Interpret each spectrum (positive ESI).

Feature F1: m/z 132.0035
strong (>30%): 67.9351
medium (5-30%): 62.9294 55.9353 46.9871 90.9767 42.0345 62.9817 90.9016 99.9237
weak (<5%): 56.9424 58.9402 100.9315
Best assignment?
Reads as inorganic or metal-containing ion.

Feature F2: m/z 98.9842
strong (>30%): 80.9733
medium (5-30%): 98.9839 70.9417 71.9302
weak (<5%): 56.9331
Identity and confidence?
Reads as inorganic or metal-containing ion.

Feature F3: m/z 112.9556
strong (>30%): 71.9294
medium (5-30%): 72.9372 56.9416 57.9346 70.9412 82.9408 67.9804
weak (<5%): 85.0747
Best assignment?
Reads as inorganic or metal-containing ion.

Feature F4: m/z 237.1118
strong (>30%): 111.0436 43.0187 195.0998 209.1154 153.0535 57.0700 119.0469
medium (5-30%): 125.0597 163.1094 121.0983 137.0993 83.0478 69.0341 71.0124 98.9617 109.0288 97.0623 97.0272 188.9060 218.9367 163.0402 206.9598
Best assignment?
Ion formula probably C13H17O4+.
Assigned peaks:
- 43.0187: C2H3O+
- 57.0700: C4H9+
- 69.0341: C4H5O+
- 71.0124: C3H3O2+
- 97.0272: C5H5O2+
- 109.0288: C6H5O2+
- 111.0436: C6H7O2+
- 125.0597: C7H9O2+
- 153.0535: C8H9O3+ (C5H8O lost)
- 195.0998: C11H15O3+ (C2H2O lost)
- 209.1154: C12H17O3+ (CO lost)

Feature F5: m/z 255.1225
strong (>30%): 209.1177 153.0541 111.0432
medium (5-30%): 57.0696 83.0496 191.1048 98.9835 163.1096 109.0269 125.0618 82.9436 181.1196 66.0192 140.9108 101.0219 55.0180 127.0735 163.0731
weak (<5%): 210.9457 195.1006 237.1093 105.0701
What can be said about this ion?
Ion formula probably C13H19O5+. This ion alone may not settle the call.
Assigned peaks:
- 55.0180: C3H3O+
- 57.0696: C4H9+
- 83.0496: C5H7O+
- 105.0701: C8H9+
- 111.0432: C6H7O2+
- 153.0541: C8H9O3+
- 195.1006: C11H15O3+ (C2H4O2 lost)
- 209.1177: C12H17O3+ (CH2O2 lost)

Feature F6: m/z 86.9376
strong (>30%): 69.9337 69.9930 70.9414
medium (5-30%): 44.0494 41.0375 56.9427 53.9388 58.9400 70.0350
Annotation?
Not annotated.

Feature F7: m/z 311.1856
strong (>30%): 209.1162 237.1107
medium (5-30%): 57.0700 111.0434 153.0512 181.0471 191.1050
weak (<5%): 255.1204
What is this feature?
Ion formula probably C17H27O5+. The call may need more than this one scan.
Assigned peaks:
- 57.0700: C4H9+
- 111.0434: C6H7O2+
- 191.1050: C12H15O2+
- 209.1162: C12H17O3+
- 237.1107: C13H17O4+ (C4H10O lost)
- 255.1204: C13H19O5+ (C4H8 lost)

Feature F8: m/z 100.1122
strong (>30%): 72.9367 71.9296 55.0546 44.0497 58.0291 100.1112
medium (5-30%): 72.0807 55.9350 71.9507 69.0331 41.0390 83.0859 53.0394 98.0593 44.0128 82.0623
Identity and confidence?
Ion C6H14N+, likely [M+H]+ of C6H13N; structure open. Much of the strong signal is not assigned to this ion.

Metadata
Organism or sample type: Homo sapiens
Acquired on: 6545 Q-TOF LC/MS
Dataset: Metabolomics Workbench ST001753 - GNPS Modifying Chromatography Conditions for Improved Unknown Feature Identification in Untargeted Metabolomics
